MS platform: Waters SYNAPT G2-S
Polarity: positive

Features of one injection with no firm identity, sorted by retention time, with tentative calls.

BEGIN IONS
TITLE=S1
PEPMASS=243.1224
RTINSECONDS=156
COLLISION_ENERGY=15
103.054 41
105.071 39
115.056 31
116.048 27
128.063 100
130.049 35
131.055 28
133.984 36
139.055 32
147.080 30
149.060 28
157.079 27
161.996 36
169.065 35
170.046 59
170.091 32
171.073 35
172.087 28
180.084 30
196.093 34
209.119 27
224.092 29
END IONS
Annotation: By mass alone: 115.056 C9H7+.

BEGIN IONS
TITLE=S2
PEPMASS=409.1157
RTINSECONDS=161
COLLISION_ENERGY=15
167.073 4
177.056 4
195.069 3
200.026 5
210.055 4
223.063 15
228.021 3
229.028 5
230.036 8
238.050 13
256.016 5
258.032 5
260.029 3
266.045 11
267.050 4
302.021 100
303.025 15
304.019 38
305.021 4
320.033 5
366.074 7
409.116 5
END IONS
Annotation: Tentative composition C19H22ClN2O6+. Some main peaks are unassigned, so the spectrum may be mixed.

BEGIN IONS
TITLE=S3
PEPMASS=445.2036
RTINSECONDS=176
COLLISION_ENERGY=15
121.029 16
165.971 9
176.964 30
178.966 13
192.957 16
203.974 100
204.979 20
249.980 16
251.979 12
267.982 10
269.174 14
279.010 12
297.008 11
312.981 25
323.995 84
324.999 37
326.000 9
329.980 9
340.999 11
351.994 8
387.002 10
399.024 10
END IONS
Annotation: Tentative composition C19H34NaO10+. This ion alone may not settle the call. Some main peaks are unassigned, so the spectrum may be mixed.

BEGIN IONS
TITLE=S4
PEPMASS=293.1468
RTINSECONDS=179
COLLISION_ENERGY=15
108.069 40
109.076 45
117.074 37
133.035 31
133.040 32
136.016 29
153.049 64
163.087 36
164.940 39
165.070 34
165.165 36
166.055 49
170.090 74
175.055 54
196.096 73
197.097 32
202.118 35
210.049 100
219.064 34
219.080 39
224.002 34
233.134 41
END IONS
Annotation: By mass alone: 109.076 C6H9N2+.

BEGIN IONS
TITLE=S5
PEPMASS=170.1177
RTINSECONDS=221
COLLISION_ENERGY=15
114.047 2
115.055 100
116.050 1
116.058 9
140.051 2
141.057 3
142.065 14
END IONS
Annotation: Tentative composition C9H16NO2+. Some main peaks are unassigned, so the spectrum may be mixed.

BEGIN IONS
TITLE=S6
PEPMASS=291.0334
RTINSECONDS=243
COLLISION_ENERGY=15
103.055 2
107.050 3
115.055 5 C9H7+ (loss of C7H6Cl2O)
117.071 5 C9H9+ (loss of C7H4Cl2O)
123.000 20 C7H4Cl+ (loss of C9H9ClO)
124.008 3
124.998 6
127.055 13 C10H7+ (loss of C6H6Cl2O)
131.050 5 C9H7O+ (loss of C7H6Cl2)
132.057 4
145.066 15 C10H9O+ (loss of C6H4Cl2)
158.977 100 C7H5Cl2+ (loss of C9H8O)
159.980 6
160.974 71
161.980 4
162.023 5
162.971 5 C6H5Cl2O+ (loss of C10H8)
178.078 3
202.078 2
221.096 3
241.041 2
291.037 2 C16H13Cl2O+ (precursor)
END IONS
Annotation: Tentative composition C16H13Cl2O+.

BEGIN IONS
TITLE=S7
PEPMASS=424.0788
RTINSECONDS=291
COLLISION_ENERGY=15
177.058 5
182.060 4
195.069 4
200.027 8 C12H7ClN+
210.053 4 C7H13ClNO4+
223.064 15
224.064 3
228.021 5 C13H7ClNO+ (loss of C6H12O7)
229.027 4
230.037 10 C13H9ClNO+ (loss of C6H10O7)
238.051 18 C14H8NO3+ (loss of C5H11ClO5)
239.059 3
256.015 4 C14H7ClNO2+ (loss of C5H12O6)
258.033 7 C14H9ClNO2+ (loss of C5H10O6)
266.045 17 C9H13ClNO6+ (loss of C10H6O2)
267.050 4
274.028 3
302.021 100 C15H9ClNO4+ (loss of C4H10O4)
303.025 18
304.019 41
305.022 4
424.078 5 C19H19ClNO8+ (precursor)
END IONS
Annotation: [M+H]+ of C19H18ClNO8; a weak lead is CCOC(=O)c1c(COCC(=O)O)nc(CO)c(C(=O)O)c1-c1ccccc1Cl or something close to it.
Chance of each structure for C19H18ClNO8 [M+H]+: CCOC(=O)c1c(COCC(=O)O)nc(CO)c(C(=O)O)c1-c1ccccc1Cl: 0.27; CCOC(=O)c1c(COCC(=O)O)nc(C)c(C(=O)O)c1-c1c(O)cccc1Cl (in silico): 0.04; something else: 0.69

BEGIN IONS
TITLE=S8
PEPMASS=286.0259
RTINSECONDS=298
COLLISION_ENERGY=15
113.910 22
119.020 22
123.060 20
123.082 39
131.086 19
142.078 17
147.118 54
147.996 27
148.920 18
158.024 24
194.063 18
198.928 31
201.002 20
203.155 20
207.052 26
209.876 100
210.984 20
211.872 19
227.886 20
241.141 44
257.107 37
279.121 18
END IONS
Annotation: Unassigned.
